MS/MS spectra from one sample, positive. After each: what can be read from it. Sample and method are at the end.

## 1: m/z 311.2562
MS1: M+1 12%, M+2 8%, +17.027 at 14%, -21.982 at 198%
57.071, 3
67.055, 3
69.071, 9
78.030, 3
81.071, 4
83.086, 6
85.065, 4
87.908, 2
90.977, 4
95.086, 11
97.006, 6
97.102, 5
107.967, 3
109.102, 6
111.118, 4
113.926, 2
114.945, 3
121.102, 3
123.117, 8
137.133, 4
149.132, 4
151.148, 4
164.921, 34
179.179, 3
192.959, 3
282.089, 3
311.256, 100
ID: Likely formula C17H36O3 ([M+Na]+, ion C17H36NaO3+). Likely class: Organooxygen compounds. Another ion of the same compound would help confirm this. (p = 0.91). RT 3.6 min. CE 27.5.

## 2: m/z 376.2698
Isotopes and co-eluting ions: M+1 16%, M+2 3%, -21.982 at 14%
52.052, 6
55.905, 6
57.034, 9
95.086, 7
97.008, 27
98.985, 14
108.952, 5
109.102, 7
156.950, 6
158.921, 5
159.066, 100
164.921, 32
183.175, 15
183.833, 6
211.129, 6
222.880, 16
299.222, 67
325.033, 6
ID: Likely formula C19H34O6 ([M+NH4]+, ion C19H38NO6+). Likely class: Glycerolipids. A better scan would help confirm this. (p = 0.93). RT 3.5 min. CE 27.5.

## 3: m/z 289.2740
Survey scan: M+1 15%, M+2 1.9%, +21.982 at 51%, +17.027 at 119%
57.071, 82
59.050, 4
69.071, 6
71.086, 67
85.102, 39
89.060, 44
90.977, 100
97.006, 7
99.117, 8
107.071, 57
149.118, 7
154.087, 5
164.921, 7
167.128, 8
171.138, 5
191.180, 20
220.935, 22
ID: Main product ions: 191.180 C14H23+, 107.071 C4H11O3+, 99.117 C7H15+, 85.102 C6H13+, 71.086 C5H11+, 57.071 C4H9+. Likely formula C17H36O3 ([M+H]+, ion C17H37O3+). Likely class: Organooxygen compounds. (p = 0.98). RT 3.5 min. CE 27.5.
Structure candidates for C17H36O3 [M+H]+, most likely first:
  2-(2-tridecoxyethoxy)ethanol, CCCCCCCCCCCCCOCCOCCO, p=0.30
  2-[2-(11-methyldodecoxy)ethoxy]ethanol, CC(C)CCCCCCCCCCOCCOCCO, p=0.04
  none of these, p=0.66

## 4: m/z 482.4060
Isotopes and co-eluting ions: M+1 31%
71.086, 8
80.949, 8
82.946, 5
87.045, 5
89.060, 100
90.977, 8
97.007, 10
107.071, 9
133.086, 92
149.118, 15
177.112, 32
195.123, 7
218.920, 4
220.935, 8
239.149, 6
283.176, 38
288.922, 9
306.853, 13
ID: Main product ions: 283.176 C12H27O7+, 149.118 C7H17O3+. Likely formula C25H52O7 ([M+NH4]+, ion C25H56NO7+). Likely class: Organooxygen compounds. (p = 0.89). RT 3.5 min. CE 27.5.
Structure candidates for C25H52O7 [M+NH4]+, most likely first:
  CCCCCCCCCCCCCOCCOCCOCCOCCOCCOCCO, p=0.27
  CCCCCCCCCCCC(C)OCCOCCOCCOCCOCCOCCO (in silico), p=0.08
  none of these, p=0.65

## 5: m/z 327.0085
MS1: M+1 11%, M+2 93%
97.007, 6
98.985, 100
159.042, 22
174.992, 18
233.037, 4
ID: Best ion formula, uncertain: C9H19Cl3O4P+. RT 3.5 min. CE 27.5.

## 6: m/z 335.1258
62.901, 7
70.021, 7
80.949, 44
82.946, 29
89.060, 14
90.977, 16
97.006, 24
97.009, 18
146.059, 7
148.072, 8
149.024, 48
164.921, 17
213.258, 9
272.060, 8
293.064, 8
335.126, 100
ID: The ion is C19H20NaO4+. Another ion of the same compound would help confirm this. The spectrum may be mixed. RT 3.5 min. CE 27.5.

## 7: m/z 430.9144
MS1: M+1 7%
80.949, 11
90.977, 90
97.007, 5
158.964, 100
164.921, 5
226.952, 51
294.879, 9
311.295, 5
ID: Reads as salt cluster ion (C6H6O12Na7+). (p = 0.84). RT 3.5 min. CE 27.5.

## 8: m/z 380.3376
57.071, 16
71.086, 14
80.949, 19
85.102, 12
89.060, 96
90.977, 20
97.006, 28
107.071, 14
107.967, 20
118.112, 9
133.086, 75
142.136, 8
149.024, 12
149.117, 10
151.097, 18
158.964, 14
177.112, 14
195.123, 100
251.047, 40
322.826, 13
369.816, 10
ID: Fragments: 195.123 C8H19O5+, 151.097 C6H15O4+, 107.071 C4H11O3+, 85.102 C6H13+, 71.086 C5H11+, 57.071 C4H9+. [M+NH4]+ of C20H42O5; a weak lead is 3,6,9,12-Tetraoxatetracosan-1-ol, CCCCCCCCCCCCOCCOCCOCCOCCO or something close to it. Likely class: Organooxygen compounds. (p = 0.59) The spectrum may be mixed. RT 3.6 min. CE 27.5.
Structure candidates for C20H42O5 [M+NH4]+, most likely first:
  3,6,9,12-Tetraoxatetracosan-1-ol, CCCCCCCCCCCCOCCOCCOCCOCCO, p=0.59
  2-[2-[2-(2-dodecan-2-yloxyethoxy)ethoxy]ethoxy]ethanol, CCCCCCCCCCC(C)OCCOCCOCCOCCO, p=0.15
  none of these, p=0.26

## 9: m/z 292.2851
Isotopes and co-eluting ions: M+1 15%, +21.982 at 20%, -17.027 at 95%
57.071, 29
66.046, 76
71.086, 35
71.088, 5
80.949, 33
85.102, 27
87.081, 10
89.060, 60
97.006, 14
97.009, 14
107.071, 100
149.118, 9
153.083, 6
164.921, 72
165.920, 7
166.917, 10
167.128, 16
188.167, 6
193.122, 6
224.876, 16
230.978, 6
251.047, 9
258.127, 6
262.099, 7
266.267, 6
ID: Main product ions: 149.118 C7H17O3+, 107.071 C4H11O3+, 87.081 C5H11O+, 85.102 C6H13+, 71.086 C5H11+, 57.071 C4H9+. Likely formula C16H34O3 ([M+NH4]+, ion C16H38NO3+). (p = 0.83). RT 3.6 min. CE 27.5.
Structure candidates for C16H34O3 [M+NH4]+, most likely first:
  2-(2-dodecoxyethoxy)ethanol, CCCCCCCCCCCCOCCOCCO, p=0.34
  none of these, p=0.66

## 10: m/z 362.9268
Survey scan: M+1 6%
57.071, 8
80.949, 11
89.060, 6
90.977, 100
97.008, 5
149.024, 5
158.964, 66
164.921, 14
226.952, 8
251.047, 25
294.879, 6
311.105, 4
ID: Reads as salt cluster ion (C5H5O10Na6+). (p = 0.94). RT 3.6 min. CE 27.5.

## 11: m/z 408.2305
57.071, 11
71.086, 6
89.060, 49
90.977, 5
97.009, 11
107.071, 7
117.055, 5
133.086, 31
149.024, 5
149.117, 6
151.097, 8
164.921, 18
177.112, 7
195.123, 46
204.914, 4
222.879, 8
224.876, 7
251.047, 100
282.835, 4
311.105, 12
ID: By mass alone: 151.097 C6H15O4+, 149.117 C7H17O3+, 133.086 C6H13O3+, 107.071 C4H11O3+, 89.060 C4H9O2+. The spectrum may be mixed. RT 3.6 min. CE 27.5.

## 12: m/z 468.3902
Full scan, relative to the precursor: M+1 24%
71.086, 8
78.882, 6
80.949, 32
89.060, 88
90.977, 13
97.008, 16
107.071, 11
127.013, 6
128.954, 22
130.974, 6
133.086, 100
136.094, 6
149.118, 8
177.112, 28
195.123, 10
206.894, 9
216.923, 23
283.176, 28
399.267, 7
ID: Fragments: 283.176 C12H27O7+, 195.123 C8H19O5+, 107.071 C4H11O3+. Likely formula C24H50O7 ([M+NH4]+, ion C24H54NO7+). Likely class: Organooxygen compounds. (p = 0.80). RT 3.5 min. CE 27.5.
Structure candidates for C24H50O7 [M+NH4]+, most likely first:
  Hexaethylene glycol monododecyl ether, CCCCCCCCCCCCOCCOCCOCCOCCOCCOCCO, p=0.20
  none of these, p=0.80

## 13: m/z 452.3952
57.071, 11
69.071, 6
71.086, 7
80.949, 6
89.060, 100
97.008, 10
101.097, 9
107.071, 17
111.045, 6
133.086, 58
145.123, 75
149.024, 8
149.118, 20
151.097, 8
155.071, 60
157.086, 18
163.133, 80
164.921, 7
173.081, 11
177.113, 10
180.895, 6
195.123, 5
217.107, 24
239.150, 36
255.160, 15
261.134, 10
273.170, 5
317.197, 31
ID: Likely formula C24H50O6 ([M+NH4]+, ion C24H54NO6+). (p = 0.79) The spectrum may be mixed. RT 3.6 min. CE 27.5.
Structure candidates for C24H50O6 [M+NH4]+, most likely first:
  CCCCCCCCCCCCCCOCCOCCOCCOCCOCCO, p=0.19
  CCCCCCCCCCOCCOCCOCCOCCOCCOCCCC, p=0.09
  none of these, p=0.72

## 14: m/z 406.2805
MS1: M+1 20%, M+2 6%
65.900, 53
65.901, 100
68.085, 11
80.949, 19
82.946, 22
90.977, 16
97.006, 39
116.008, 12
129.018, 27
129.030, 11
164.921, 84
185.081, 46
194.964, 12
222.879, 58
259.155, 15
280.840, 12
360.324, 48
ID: Best ion formula, uncertain: C20H40NO7+. The call may need more than this one scan. Much of the strong signal is not assigned to this ion. RT 3.5 min. CE 27.5.

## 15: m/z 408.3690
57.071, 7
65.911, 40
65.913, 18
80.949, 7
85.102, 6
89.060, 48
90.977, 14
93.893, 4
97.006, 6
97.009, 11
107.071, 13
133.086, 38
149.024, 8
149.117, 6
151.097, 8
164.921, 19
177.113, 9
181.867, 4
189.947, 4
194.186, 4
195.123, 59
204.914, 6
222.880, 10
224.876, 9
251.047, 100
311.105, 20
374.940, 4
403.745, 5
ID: Assigned ions: 195.123 C8H19O5+, 151.097 C6H15O4+, 107.071 C4H11O3+. Best ion formula, uncertain: C22H50NO5+. Much of the strong signal is not assigned to this ion. The spectrum may be mixed. RT 3.5 min. CE 27.5.

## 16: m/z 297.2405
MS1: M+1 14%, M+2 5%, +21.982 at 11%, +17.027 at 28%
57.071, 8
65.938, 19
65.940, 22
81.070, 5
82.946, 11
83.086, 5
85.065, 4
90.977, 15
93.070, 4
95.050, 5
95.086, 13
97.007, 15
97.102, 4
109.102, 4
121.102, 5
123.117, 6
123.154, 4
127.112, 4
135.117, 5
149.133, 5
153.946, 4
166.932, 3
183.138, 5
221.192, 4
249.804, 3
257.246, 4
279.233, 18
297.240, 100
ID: The ion is C16H34NaO3+. Another ion of the same compound would help confirm this. RT 3.6 min. CE 27.5.

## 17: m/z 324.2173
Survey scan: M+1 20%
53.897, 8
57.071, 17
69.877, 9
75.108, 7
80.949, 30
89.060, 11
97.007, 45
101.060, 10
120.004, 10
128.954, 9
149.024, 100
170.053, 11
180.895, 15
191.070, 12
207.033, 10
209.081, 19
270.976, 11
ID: Likely formula C18H26O4 ([M+NH4]+, ion C18H30NO4+). Likely class: Benzene and substituted derivatives. A better scan would help confirm this. (p = 0.81). RT 3.6 min. CE 27.5.

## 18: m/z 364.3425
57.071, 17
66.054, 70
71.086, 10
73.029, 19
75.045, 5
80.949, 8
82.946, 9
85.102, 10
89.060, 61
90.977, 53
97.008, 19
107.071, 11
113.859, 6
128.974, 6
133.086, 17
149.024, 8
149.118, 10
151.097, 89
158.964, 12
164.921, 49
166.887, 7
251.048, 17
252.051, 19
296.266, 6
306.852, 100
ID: Fragment formulas: 151.097 C6H15O4+, 149.118 C7H17O3+, 107.071 C4H11O3+, 73.029 C3H5O2+, 71.086 C5H11+, 57.071 C4H9+. Best ion formula, uncertain: C20H46NO4+. The spectrum may be mixed. RT 3.6 min. CE 27.5.

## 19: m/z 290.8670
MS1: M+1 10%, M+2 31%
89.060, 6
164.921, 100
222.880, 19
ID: Likely inorganic or metal-containing ion. (p = 0.80). RT 3.6 min. CE 27.5.

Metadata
Species: Homo sapiens
MS platform: Thermo Q Exactive Orbitrap
This injection: time: day 0; treatment: adipogenic differentiation cocktail; strain: TERT-hWA; extract: hexane phase; method: hexane phase; reversed phase C18; positive mode; material: Adipocyte spheroids
Data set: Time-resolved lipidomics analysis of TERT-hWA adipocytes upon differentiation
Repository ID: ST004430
